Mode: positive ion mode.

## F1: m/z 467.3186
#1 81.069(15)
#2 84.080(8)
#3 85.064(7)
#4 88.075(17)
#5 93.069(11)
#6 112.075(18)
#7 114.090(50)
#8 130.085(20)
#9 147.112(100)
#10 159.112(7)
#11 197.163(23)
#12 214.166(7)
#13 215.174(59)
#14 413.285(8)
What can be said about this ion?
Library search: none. Formula: undetermined. By mass alone: 147.112 C6H15N2O2+, 130.085 C6H12NO2+, 114.090 C6H12NO+, 112.075 C6H10NO+, 93.069 C7H9+, 88.075 C4H10NO+, 85.064 C5H9O+, 84.080 C5H10N+, 81.069 C6H9+. Retention time: 453 s.

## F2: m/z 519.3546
#1 95.048(2)
#2 107.085(2)
#3 214.157(19) "C15H20N+"
#4 215.166(2)
#5 216.174(2)
#6 228.173(2)
#7 229.181(11) "C16H23N+•"
#8 256.204(8) "C18H26N+"
#9 324.267(4) "C23H34N+"
#10 371.238(1)
#11 389.248(2)
#12 429.279(5)
#13 447.290(79) "C33H37N+•"
#14 475.365(100) "C32H47N2O+"
Which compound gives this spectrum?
Ion formula probably C33H47N2O3+. Retention time: 453 s.

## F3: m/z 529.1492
#1 93.069(6) "C7H9+"
#2 95.049(6) "C6H7O+"
#3 109.028(15) "C6H5O2+"
#4 109.101(7) "C8H13+"
#5 114.091(8)
#6 127.038(10) "C6H7O3+"
#7 147.112(7)
#8 159.064(7) "C7H11O4+"
#9 169.048(8) "C8H9O4+"
#10 215.174(7)
#11 408.250(14)
#12 469.129(60) "C19H26NaO12+"
#13 485.407(9)
#14 529.149(100) "precursor"
What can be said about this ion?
Ion formula probably C21H30NaO14+. Retention time: 454 s.
Chance of each structure for C21H30O14 [M+Na]+: CCCC1(OC(C)=O)OC(CO)C(OC(C)=O)C(OC(C)=O)(OC(C)=O)C1(OC(C)=O)OC(C)=O, p=8% | COC(=O)C1=COC(OC2OC(CO)C(O)C(O)C2O)C2C1(O)CC(OC(C)=O)C2(C)OC(C)=O, p=4% | other, p=88%

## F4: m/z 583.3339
#1 108.080(5) "C7H10N+"
#2 110.096(23) "C7H12N+"
#3 128.106(6) "C7H14NO+"
#4 133.064(7) "C9H9O+"
#5 150.090(9) "C9H12NO+"
#6 282.204(16) "C16H28NO3+"
#7 330.240(12) "C21H32NO2+"
#8 462.297(6) "C30H40NO3+"
#9 480.307(15) "C30H42NO4+"
#10 497.334(7) "C30H45N2O4+"
#11 503.417(6)
#12 521.333(19) "C32H45N2O4+"
#13 539.344(100) "C32H47N2O5+"
#14 583.333(30) "precursor"
Identity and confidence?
Ion C33H47N2O7+, likely [M+H]+ of C33H46N2O7; structure open. Retention time: 455 s.

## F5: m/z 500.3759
#1 81.069(2)
#2 97.064(3)
#3 99.080(7) "C6H11O+"
#4 101.095(8) "C6H13O+"
#5 115.075(21) "C6H11O2+"
#6 117.090(100) "C6H13O2+"
#7 157.121(2)
#8 175.132(43) "C9H19O3+"
#9 233.173(21) "C12H25O4+"
#10 251.183(4)
#11 291.215(5)
#12 309.225(3)
#13 447.343(3)
#14 483.350(9) "C24H51O9+"
What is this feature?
Likely PPG (8), CC(O)COC(C)COC(C)COC(C)COC(C)COC(C)COC(C)COC(C)CO (C24H50O9, [M+NH4]+). Retention time: 455 s.
Chance of each structure for C24H50O9 [M+NH4]+: PPG (8), CC(O)COC(C)COC(C)COC(C)COC(C)COC(C)COC(C)COC(C)CO, p=77% | OCCCOCCCOCCCOCCCOCCCOCCCOCCCOCCCO, p=5% | CC(O)COC(C)COC(C)COC(C)COCC(C)OCC(C)OCC(C)OCC(C)O, p=4% | other, p=14%

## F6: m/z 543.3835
#1 85.064(18) "C5H9O+"
#2 102.054(26)
#3 107.085(27) "C8H11+"
#4 117.090(100) "C6H13O2+"
#5 127.111(27) "C8H15O+"
#6 149.095(20) "C10H13O+"
#7 165.126(20) "C11H17O+"
#8 175.132(47) "C9H19O3+"
#9 193.157(26) "C13H21O+"
#10 211.167(19) "C13H23O2+"
#11 233.173(17) "C12H25O4+"
#12 471.344(27) "C30H47O4+"
#13 483.349(19)
#14 489.356(23) "C30H49O5+"
Which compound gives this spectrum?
Ion C30H55O8+, likely [M+H]+ of C30H54O8; structure open. This scan alone may not settle the call. Retention time: 456 s.

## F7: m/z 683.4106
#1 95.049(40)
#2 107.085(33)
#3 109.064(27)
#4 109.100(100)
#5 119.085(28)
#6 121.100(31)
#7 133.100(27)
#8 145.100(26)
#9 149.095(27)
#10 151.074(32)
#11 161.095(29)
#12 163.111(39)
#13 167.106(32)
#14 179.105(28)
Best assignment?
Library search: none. Tentative formulas, best first: C40H59O9+ (100% of fragment height). If right, neutral C40H58O9, [M+H]+. Under C40H59O9+: fragments: 179.105 C11H15O2+, 167.106 C10H15O2+, 163.111 C11H15O+, 161.095 C11H13O+, 151.074 C9H11O2+, 149.095 C10H13O+, 145.100 C11H13+, 133.100 C10H13+, 121.100 C9H13+, 119.085 C9H11+, 109.100 C8H13+, 109.064 C7H9O+, 107.085 C8H11+, 95.049 C6H7O+. Retention time: 456 s.

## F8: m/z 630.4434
#1 93.069(4) "C7H9+"
#2 98.096(8) "C6H12N+"
#3 107.085(4) "C8H11+"
#4 109.100(4) "C8H13+"
#5 115.075(3) "C6H11O2+"
#6 124.111(5) "C8H14N+"
#7 138.090(4) "C8H12NO+"
#8 168.137(8) "C10H18NO+"
#9 258.184(4) "C17H24NO+"
#10 276.194(3) "C17H26NO2+"
#11 514.206(3)
#12 594.425(12)
#13 612.435(23) "C36H58N3O5+"
#14 630.445(100) "precursor"
Annotation?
Ion C36H60N3O6+, likely [M+H]+ of C36H59N3O6; structure open. Retention time: 457 s.

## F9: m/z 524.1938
#1 81.033(6) "C5H5O+"
#2 97.028(6) "C5H5O2+"
#3 109.028(100) "C6H5O2+"
#4 127.038(30) "C6H7O3+"
#5 139.038(6) "C7H7O3+"
#6 169.048(28) "C8H9O4+"
#7 211.059(3)
#8 331.100(2)
#9 506.306(1)
What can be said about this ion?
Tentatively CC(=O)OCC(COC(C)=O)OC1OC(COC(C)=O)C(OC(C)=O)C(OC(C)=O)C1OC(C)=O or a related isomer (C21H30O14, [M+NH4]+). Retention time: 459 s.
Chance of each structure for C21H30O14 [M+NH4]+: CC(=O)OCC(COC(C)=O)OC1OC(COC(C)=O)C(OC(C)=O)C(OC(C)=O)C1OC(C)=O, p=24% | CC(=O)OCC(COC1OC(COC(C)=O)C(OC(C)=O)C(OC(C)=O)C1OC(C)=O)OC(C)=O, p=12% | other, p=64%

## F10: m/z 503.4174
#1 88.075(16) "C4H10NO+"
#2 95.085(13) "C7H11+"
#3 107.085(12) "C8H11+"
#4 109.100(15) "C8H13+"
#5 112.075(18) "C6H10NO+"
#6 114.091(47) "C6H12NO+"
#7 119.085(13) "C9H11+"
#8 130.085(19) "C6H12NO2+"
#9 133.100(12) "C10H13+"
#10 147.112(100) "C6H15N2O2+"
#11 197.163(18) "C11H21N2O+"
#12 215.174(48) "C11H23N2O2+"
#13 435.356(91) "C26H47N2O3+"
#14 503.417(97) "precursor"
What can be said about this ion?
Ion formula probably C31H55N2O3+. Retention time: 461 s.

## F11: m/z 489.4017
#1 88.075(24) "C4H10NO+"
#2 95.085(23) "C7H11+"
#3 98.059(20) "C5H8NO+"
#4 100.075(26) "C5H10NO+"
#5 107.085(20) "C8H11+"
#6 109.100(21) "C8H13+"
#7 121.100(16) "C9H13+"
#8 133.098(37)
#9 147.116(23) "C11H15+"
#10 203.178(37) "C15H23+"
#11 335.267(19) "C20H35N2O2+"
#12 403.329(21) "C25H43N2O2+"
#13 421.340(100) "C25H45N2O3+"
#14 489.402(91) "precursor"
Identity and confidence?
Ion formula probably C30H53N2O3+. Retention time: 463 s.

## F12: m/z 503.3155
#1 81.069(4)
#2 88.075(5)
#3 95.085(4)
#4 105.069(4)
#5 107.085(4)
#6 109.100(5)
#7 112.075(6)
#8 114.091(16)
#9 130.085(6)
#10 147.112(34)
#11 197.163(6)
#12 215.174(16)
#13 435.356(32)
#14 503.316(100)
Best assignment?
Composition C24H48NaO9+; not identified further. Another ion of the same compound would help confirm this. Retention time: 463 s.

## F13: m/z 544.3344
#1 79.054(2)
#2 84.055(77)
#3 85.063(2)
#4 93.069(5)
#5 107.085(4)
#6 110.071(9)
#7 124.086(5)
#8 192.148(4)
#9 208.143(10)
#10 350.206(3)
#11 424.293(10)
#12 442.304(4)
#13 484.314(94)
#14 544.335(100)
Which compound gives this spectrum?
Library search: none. Tentative formulas, best first: C30H46N3O6+ (98% of fragment height). Precursor loses C2H4O2 to 484.314. By mass alone: 124.086 C6H10N3+, 110.071 C5H8N3+, 93.069 C7H9+, 84.055 C3H6N3+. Retention time: 464 s.

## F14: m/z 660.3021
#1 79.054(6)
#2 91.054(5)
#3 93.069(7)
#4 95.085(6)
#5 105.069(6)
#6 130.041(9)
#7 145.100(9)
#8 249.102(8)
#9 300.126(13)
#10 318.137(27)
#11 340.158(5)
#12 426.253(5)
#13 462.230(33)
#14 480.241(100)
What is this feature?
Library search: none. Formula: undetermined. Precursor loses C6H12O6 to 480.241. By mass alone: 145.100 C11H13+, 105.069 C8H9+, 95.085 C7H11+, 93.069 C7H9+, 91.054 C7H7+, 79.054 C6H7+. Retention time: 466 s.

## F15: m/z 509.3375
#1 84.080(5) "C5H10N+"
#2 93.069(7) "C7H9+"
#3 95.085(10) "C7H11+"
#4 119.085(2)
#5 138.127(7) "C9H16N+"
#6 140.142(3)
#7 152.142(4) "C10H18N+"
#8 154.158(8) "C10H20N+"
#9 206.153(5) "C13H20NO+"
#10 208.168(100) "C13H22NO+"
#11 208.203(3)
#12 222.220(68) "C15H28N+"
#13 361.319(4)
#14 429.381(52) "C28H49N2O+"
Identity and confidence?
Ion formula probably C28H49N2O4S+. Retention time: 466 s.

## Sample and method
Source given for the study: environmental samples
MS platform: Q Exactive
Preparation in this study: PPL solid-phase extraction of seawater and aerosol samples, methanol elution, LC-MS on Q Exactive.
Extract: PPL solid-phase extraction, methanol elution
Time: bloom 1
Data set: IIN - MART2018 Sea Spray Aerosol
Accession: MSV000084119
